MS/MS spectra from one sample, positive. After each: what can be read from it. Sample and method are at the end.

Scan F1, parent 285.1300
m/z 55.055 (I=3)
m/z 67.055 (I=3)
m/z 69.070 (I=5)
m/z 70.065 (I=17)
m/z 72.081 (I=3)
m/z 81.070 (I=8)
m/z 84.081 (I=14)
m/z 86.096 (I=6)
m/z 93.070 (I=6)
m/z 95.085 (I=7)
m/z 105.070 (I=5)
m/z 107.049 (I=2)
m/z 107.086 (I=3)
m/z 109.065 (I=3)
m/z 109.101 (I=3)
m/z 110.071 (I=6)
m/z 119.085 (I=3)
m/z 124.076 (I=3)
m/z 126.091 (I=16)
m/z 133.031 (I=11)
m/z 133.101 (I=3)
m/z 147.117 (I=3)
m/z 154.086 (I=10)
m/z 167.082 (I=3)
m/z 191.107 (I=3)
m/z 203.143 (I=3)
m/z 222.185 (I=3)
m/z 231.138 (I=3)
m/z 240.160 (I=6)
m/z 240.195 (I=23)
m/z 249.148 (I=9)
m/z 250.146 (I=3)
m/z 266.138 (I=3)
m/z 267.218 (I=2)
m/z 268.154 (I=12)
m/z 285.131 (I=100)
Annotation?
Fragments with one fitting formula: 147.117 C11H15+, 133.101 C10H13+, 119.085 C9H11+, 109.101 C8H13+, 107.086 C8H11+, 105.070 C8H9+, 95.085 C7H11+, 93.070 C7H9+, 84.081 C5H10N+, 81.070 C6H9+, 72.081 C4H10N+, 70.065 C4H8N+, 69.070 C5H9+, 67.055 C5H7+, 55.055 C4H7+. Elutes at 2.6 min.

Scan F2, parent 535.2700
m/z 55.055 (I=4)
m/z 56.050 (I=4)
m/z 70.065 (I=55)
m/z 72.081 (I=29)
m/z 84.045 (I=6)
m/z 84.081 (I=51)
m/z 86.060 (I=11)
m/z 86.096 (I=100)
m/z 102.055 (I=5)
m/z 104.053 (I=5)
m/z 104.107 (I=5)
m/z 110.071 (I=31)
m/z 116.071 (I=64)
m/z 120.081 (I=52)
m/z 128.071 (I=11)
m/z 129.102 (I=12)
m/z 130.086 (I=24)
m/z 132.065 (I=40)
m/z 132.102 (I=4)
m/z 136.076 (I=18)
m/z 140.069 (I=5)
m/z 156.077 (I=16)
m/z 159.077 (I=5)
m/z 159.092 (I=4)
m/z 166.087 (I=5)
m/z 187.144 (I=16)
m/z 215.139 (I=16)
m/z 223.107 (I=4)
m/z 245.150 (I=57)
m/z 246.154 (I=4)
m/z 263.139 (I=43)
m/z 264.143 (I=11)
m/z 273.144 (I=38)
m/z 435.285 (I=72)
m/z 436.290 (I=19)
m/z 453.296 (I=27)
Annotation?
Fragments with one fitting formula: 132.065 C5H10NO3+, 120.081 C8H10N+, 116.071 C5H10NO2+, 104.107 C5H14NO+, 86.096 C5H12N+, 86.060 C4H8NO+, 84.081 C5H10N+, 84.045 C4H6NO+, 72.081 C4H10N+, 70.065 C4H8N+. Elutes at 2.6 min.

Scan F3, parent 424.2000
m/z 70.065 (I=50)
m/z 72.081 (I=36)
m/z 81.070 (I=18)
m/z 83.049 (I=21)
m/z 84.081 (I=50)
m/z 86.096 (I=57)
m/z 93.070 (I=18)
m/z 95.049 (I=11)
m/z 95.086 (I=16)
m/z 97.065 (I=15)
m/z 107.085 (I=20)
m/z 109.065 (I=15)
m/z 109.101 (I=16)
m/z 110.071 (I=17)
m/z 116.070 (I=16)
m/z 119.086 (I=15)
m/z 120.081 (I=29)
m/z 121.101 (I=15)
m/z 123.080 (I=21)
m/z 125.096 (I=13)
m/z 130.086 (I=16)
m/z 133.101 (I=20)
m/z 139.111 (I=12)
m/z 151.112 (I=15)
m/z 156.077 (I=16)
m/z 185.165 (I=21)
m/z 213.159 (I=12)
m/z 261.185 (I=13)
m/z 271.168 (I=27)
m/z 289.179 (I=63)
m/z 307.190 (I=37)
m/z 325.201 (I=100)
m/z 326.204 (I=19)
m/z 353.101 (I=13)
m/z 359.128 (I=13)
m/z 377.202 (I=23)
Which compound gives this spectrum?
Fragments with one fitting formula: 156.077 C6H10N3O2+, 133.101 C10H13+, 120.081 C8H10N+, 119.086 C9H11+, 116.070 C5H10NO2+, 110.071 C5H8N3+, 109.101 C8H13+, 107.085 C8H11+, 95.086 C7H11+, 93.070 C7H9+, 86.096 C5H12N+, 84.081 C5H10N+, 81.070 C6H9+, 72.081 C4H10N+, 70.065 C4H8N+. Elutes at 2.6 min.

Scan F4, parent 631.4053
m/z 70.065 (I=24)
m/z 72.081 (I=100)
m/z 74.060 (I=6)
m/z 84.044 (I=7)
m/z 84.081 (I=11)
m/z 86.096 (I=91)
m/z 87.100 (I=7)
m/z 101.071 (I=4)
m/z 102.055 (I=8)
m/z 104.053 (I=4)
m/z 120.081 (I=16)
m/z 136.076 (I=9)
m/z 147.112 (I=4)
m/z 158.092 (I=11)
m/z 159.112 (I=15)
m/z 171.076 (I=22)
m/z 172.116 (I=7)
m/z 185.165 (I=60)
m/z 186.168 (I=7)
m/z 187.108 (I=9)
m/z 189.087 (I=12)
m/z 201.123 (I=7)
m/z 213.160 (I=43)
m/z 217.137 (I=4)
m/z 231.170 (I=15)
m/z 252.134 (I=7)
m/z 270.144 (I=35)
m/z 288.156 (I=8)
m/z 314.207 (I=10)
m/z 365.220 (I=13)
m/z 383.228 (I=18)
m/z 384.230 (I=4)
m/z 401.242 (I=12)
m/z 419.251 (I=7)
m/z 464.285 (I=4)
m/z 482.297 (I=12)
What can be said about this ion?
Tentatively CC(C)CC(N)C(=O)NC(C(=O)NC(C(=O)NC(C(=O)NC(CO)C(=O)NC(CC(C)C)C(=O)O)C(C)C)C(C)O)C(C)C or a related isomer (C29H54N6O9, [M+H]+). Elutes at 2.6 min.
Peak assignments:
70.065 C4H8N+
72.081 C4H10N+
74.060 C3H8NO+
84.044 C4H6NO+
84.081 C5H10N+
86.096 C5H12N+
102.055 C4H8NO2+
120.081 C8H10N+
136.076 C8H10NO+
158.092 C6H12N3O2+
159.112 C7H15N2O2+
171.076 C7H11N2O3+
185.165 C10H21N2O+
187.108 C8H15N2O3+
189.087 C7H13N2O4+
201.123 C9H17N2O3+
213.160 C11H21N2O2+
231.170 C11H23N2O3+
252.134 C12H18N3O3+
270.144 C12H20N3O4+
288.156 C12H22N3O5+
314.207 C15H28N3O4+
419.251 C18H35N4O7+
482.297 C23H40N5O6+

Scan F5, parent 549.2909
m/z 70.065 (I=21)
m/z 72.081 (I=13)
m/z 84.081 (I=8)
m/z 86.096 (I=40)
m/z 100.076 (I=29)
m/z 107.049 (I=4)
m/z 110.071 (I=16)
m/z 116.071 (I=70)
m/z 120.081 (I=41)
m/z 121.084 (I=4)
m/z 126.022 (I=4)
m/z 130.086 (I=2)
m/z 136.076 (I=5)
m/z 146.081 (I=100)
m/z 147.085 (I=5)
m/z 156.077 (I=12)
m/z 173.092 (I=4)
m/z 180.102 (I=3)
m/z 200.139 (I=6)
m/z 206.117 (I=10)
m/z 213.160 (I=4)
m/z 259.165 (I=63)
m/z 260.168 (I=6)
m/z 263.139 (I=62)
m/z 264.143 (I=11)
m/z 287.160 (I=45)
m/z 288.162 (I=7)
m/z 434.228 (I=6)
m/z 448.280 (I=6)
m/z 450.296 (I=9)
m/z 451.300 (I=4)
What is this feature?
C27H41N4O8+; most likely C27H40N4O8 as [M+H]+. No structure assigned. Elutes at 2.6 min.
Peak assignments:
70.065 C4H8N+
72.081 C4H10N+
84.081 C5H10N+
86.096 C5H12N+
100.076 C5H10NO+
107.049 C7H7O+
110.071 C5H8N3+
116.071 C5H10NO2+
120.081 C8H10N+
136.076 C8H10NO+
146.081 C6H12NO3+
156.077 C6H10N3O2+
200.139 C9H18N3O2+
206.117 C12H16NO2+
213.160 C11H21N2O2+
259.165 C12H23N2O4+
263.139 C14H19N2O3+
287.160 C13H23N2O5+
434.228 C22H32N3O6+
448.280 C24H38N3O5+
450.296 C24H40N3O5+ loss of C3HNO3

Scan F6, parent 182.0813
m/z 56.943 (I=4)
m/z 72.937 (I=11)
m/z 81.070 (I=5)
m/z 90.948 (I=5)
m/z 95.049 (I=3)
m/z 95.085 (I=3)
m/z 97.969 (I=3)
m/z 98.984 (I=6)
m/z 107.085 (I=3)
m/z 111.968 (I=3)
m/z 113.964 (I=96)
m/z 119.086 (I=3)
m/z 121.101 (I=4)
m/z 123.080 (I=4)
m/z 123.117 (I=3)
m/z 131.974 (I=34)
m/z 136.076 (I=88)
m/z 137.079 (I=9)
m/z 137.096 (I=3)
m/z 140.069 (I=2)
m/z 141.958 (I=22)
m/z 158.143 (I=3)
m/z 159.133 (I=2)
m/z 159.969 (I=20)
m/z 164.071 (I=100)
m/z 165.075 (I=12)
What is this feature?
Best ion formula, uncertain: C9H12NO3+. Some main peaks are unassigned, so the spectrum may be mixed. Elutes at 2.6 min.

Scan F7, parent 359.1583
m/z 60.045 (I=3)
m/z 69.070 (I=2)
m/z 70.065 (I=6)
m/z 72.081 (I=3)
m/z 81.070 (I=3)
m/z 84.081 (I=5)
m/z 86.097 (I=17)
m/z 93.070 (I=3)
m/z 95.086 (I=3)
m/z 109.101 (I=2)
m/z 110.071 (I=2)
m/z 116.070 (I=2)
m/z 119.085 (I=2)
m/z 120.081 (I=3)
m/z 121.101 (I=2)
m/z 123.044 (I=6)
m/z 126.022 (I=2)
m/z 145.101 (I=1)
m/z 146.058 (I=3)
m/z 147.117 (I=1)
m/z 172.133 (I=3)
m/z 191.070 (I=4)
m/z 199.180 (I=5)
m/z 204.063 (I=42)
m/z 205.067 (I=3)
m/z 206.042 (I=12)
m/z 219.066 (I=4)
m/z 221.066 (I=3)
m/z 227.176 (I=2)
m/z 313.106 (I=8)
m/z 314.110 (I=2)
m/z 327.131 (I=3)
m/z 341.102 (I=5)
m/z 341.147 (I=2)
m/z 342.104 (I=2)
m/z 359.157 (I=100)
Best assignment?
C17H24N2NaO5+; most likely C17H24N2O5 as [M+Na]+. No structure assigned. This scan alone may not settle the call. Elutes at 2.6 min.
Peak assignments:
60.045 C2H6NO+
69.070 C5H9+
70.065 C4H8N+
72.081 C4H10N+
81.070 C6H9+
84.081 C5H10N+
86.097 C5H12N+
93.070 C7H9+
95.086 C7H11+
109.101 C8H13+
116.070 C5H10NO2+
119.085 C9H11+
120.081 C8H10N+
123.044 C7H7O2+
146.058 C7H9NNaO+
172.133 C9H18NO2+
191.070 C11H11O3+
204.063 C9H11NNaO3+
206.042 C8H9NNaO4+
219.066 C12H11O4+
313.106 C16H18NaO5+ loss of CH6N2
327.131 C16H20N2NaO4+ loss of CH4O
341.147 C17H22N2NaO4+ loss of H2O
359.157 C17H24N2NaO5+ (precursor)

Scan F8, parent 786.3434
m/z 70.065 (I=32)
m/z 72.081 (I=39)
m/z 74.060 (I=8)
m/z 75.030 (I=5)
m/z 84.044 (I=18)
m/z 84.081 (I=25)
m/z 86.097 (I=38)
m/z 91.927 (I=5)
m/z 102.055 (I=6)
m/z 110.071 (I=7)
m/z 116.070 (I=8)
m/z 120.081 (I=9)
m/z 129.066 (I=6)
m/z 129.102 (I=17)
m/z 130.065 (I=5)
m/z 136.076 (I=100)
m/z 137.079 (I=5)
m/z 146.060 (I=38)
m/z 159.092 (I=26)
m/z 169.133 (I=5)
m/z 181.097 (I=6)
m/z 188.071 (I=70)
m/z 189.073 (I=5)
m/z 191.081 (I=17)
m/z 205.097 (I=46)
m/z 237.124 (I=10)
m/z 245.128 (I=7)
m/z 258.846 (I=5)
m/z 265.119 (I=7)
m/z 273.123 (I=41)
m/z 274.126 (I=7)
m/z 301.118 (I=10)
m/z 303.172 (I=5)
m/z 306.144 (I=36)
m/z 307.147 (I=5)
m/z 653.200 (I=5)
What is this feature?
Fragments with one fitting formula: 159.092 C10H11N2+, 130.065 C9H8N+, 120.081 C8H10N+, 116.070 C5H10NO2+, 102.055 C4H8NO2+, 86.097 C5H12N+, 84.081 C5H10N+, 84.044 C4H6NO+, 74.060 C3H8NO+, 72.081 C4H10N+, 70.065 C4H8N+. Elutes at 2.6 min.

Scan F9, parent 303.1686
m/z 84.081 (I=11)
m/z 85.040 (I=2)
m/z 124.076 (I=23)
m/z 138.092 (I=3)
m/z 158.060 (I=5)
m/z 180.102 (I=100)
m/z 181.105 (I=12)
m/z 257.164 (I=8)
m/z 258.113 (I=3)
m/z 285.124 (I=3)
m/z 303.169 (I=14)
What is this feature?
Best ion formula, uncertain: C17H23N2O3+. Elutes at 2.6 min.
Peak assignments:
84.081 C5H10N+
124.076 C7H10NO+
158.060 C10H8NO+
180.102 C10H14NO2+
257.164 C16H21N2O+ loss of CH2O2
303.169 C17H23N2O3+ (precursor)

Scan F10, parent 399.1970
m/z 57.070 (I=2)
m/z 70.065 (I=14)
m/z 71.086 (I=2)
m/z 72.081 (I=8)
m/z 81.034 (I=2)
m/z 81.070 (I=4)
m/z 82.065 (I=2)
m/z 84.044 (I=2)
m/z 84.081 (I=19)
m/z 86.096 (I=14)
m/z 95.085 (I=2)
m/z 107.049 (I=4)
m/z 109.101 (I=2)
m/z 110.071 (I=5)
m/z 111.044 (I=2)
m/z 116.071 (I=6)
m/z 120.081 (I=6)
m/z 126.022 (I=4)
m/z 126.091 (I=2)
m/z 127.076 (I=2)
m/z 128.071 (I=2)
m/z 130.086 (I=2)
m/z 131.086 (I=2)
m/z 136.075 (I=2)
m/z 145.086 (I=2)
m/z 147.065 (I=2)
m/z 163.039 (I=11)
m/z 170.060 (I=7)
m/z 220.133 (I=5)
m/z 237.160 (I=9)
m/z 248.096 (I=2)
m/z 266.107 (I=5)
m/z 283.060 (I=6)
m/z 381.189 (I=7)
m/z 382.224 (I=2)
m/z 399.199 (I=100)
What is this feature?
Tentative formulas, best first: C15H31N2O10+ (83% of fragment height). The first would be C15H30N2O10 as [M+H]+. Assuming C15H31N2O10+: fragment formulas: 381.189 C15H29N2O9+, 237.160 C13H21N2O2+, 220.133 C13H18NO2+, 170.060 C11H8NO+, 163.039 C9H7O3+, 147.065 C6H11O4+, 145.086 C7H13O3+, 136.075 C8H10NO+, 131.086 C10H11+, 130.086 C6H12NO2+, 128.071 C6H10NO2+, 127.076 C7H11O2+, 126.091 C7H12NO+, 120.081 C8H10N+, 116.071 C5H10NO2+, 111.044 C6H7O2+, 109.101 C8H13+, 107.049 C7H7O+, 95.085 C7H11+, 86.096 C5H12N+, 84.081 C5H10N+, 84.044 C4H6NO+, 82.065 C5H8N+, 81.070 C6H9+, 81.034 C5H5O+, 72.081 C4H10N+, 71.086 C5H11+, 70.065 C4H8N+, 57.070 C4H9+. Elutes at 2.6 min.

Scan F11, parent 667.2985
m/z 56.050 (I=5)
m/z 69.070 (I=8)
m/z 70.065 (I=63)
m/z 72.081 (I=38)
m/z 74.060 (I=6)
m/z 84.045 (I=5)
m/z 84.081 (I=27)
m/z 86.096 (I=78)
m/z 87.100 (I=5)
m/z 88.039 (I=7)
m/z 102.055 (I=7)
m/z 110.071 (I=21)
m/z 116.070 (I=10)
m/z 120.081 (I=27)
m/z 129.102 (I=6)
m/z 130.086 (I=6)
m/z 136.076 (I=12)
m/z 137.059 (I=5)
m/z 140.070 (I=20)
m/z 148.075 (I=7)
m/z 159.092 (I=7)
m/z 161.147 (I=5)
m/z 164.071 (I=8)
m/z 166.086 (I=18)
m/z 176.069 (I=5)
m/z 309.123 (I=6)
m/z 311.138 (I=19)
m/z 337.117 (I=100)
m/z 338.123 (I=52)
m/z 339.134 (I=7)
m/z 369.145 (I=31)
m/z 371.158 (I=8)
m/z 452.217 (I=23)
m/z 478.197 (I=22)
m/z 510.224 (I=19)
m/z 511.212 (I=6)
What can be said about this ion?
Best ion formula, uncertain: C34H43N4O10+. This scan alone may not settle the call. Elutes at 2.7 min.
Peak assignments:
56.050 C3H6N+
69.070 C5H9+
70.065 C4H8N+
72.081 C4H10N+
74.060 C3H8NO+
84.045 C4H6NO+
84.081 C5H10N+
86.096 C5H12N+
88.039 C3H6NO2+
102.055 C4H8NO2+
110.071 C5H8N3+
116.070 C5H10NO2+
120.081 C8H10N+
129.102 C6H13N2O+
130.086 C6H12NO2+
136.076 C8H10NO+
140.070 C7H10NO2+
148.075 C9H10NO+
159.092 C10H11N2+
164.071 C9H10NO2+
166.086 C9H12NO2+
309.123 C18H17N2O3+
311.138 C18H19N2O3+
337.117 C19H17N2O4+
338.123 C16H20NO7+
339.134 C19H19N2O4+
369.145 C20H21N2O5+
452.217 C25H30N3O5+
478.197 C26H28N3O6+
510.224 C27H32N3O7+
511.212 C32H31O6+

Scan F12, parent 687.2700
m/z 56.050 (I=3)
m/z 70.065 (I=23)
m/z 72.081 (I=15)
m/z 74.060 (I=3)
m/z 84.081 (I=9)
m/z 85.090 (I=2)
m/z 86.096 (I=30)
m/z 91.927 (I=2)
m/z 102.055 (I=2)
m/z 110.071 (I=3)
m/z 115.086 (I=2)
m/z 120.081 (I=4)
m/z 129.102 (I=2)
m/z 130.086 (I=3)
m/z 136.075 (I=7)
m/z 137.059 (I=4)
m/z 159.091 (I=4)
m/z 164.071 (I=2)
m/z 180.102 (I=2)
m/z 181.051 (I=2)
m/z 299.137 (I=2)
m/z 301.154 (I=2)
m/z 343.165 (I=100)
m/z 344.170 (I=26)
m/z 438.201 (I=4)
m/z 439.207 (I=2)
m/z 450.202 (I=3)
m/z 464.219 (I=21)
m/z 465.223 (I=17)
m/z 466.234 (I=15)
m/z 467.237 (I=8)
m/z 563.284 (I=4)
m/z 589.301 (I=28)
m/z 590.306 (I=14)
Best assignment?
Fragments with one fitting formula: 86.096 C5H12N+, 84.081 C5H10N+, 72.081 C4H10N+, 70.065 C4H8N+. Elutes at 2.7 min.

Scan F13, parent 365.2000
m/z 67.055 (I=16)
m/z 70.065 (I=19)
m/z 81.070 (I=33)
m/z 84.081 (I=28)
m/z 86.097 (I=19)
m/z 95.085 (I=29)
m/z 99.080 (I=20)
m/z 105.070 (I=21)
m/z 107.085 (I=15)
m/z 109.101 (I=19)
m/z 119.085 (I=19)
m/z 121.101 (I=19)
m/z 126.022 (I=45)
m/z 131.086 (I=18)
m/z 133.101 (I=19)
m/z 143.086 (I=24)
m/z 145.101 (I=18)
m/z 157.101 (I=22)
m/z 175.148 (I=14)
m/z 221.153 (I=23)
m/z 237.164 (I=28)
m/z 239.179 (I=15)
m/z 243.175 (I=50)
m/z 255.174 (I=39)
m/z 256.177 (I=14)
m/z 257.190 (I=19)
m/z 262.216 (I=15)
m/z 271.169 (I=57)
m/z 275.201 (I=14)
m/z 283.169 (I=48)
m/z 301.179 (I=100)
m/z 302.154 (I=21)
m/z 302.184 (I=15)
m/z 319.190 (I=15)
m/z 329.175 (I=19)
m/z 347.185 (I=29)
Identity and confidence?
Fragments with one fitting formula: 157.101 C12H13+, 145.101 C11H13+, 143.086 C11H11+, 133.101 C10H13+, 131.086 C10H11+, 119.085 C9H11+, 109.101 C8H13+, 107.085 C8H11+, 105.070 C8H9+, 95.085 C7H11+, 86.097 C5H12N+, 84.081 C5H10N+, 81.070 C6H9+, 70.065 C4H8N+, 67.055 C5H7+. Elutes at 2.7 min.

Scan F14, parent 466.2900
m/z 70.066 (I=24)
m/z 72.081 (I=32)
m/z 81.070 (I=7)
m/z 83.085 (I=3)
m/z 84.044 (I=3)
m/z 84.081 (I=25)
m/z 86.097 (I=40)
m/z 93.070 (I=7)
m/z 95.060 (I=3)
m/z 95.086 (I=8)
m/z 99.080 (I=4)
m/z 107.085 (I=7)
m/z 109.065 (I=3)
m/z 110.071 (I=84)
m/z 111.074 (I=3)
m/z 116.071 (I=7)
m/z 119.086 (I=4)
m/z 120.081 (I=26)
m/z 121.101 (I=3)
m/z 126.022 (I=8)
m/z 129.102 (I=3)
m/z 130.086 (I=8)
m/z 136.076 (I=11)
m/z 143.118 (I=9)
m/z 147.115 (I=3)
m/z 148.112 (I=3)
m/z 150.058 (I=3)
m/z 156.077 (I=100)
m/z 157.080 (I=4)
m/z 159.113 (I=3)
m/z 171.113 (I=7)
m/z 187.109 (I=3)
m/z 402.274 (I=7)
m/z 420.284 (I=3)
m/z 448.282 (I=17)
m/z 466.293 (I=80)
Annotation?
Best ion formula, uncertain: C24H40N3O6+. Elutes at 2.7 min.
Peak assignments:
70.066 C4H8N+
72.081 C4H10N+
81.070 C6H9+
84.081 C5H10N+
86.097 C5H12N+
93.070 C7H9+
95.086 C7H11+
107.085 C8H11+
110.071 C5H8N3+
116.071 C5H10NO2+
119.086 C9H11+
120.081 C8H10N+
130.086 C6H12NO2+
136.076 C8H10NO+
143.118 C7H15N2O+
156.077 C6H10N3O2+
171.113 C8H15N2O2+
402.274 C23H36N3O3+ loss of CH2O2 + H2O
448.282 C24H38N3O5+ loss of H2O
466.293 C24H40N3O6+ (precursor)

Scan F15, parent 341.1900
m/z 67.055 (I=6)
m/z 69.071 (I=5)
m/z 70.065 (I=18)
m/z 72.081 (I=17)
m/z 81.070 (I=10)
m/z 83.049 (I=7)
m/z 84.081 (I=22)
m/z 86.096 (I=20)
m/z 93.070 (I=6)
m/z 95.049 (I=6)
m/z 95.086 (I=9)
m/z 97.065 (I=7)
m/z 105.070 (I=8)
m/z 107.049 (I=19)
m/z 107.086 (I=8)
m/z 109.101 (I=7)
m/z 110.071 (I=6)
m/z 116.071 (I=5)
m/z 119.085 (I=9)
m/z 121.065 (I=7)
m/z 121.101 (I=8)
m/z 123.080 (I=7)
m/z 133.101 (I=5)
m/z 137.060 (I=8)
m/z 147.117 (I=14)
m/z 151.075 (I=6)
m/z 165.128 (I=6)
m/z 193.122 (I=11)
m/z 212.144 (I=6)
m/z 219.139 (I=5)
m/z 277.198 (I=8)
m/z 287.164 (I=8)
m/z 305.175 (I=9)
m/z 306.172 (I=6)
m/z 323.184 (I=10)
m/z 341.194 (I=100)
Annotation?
Fragments with one fitting formula: 147.117 C11H15+, 133.101 C10H13+, 119.085 C9H11+, 116.071 C5H10NO2+, 109.101 C8H13+, 107.086 C8H11+, 105.070 C8H9+, 95.086 C7H11+, 93.070 C7H9+, 86.096 C5H12N+, 84.081 C5H10N+, 81.070 C6H9+, 72.081 C4H10N+, 70.065 C4H8N+, 69.071 C5H9+, 67.055 C5H7+. Elutes at 2.7 min.

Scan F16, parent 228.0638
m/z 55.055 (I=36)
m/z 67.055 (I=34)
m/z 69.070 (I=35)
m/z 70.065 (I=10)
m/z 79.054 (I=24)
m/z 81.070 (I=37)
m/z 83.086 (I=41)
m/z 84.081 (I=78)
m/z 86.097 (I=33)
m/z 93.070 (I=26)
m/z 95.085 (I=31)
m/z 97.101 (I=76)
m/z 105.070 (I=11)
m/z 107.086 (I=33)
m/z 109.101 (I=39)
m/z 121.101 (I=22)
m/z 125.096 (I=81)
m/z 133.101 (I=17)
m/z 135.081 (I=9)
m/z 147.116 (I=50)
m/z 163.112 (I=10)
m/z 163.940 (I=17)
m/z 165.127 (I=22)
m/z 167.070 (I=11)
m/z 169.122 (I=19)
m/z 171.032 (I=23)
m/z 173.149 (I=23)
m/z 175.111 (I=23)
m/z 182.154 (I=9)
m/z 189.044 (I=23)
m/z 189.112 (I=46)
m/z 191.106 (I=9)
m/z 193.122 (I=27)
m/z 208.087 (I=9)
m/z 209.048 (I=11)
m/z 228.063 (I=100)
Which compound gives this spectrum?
Best ion formula, uncertain: C11H11NNaO3+. This ion alone may not settle the call. Elutes at 2.7 min.

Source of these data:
Organism: Mus musculus
Instrument: Q Exactive
Preparation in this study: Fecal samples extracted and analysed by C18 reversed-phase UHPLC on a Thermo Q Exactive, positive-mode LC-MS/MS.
This injection: material: feces; method: C18 RP UHPLC, Q Exactive, positive mode; medium: regular chow diet; treatment: sleep disruption; latitude and longitude as deposited: 42.06 N, 87.67 W; time: before sleep disruption; strain: C57BL/6N
Dataset: ONR MouseStudy
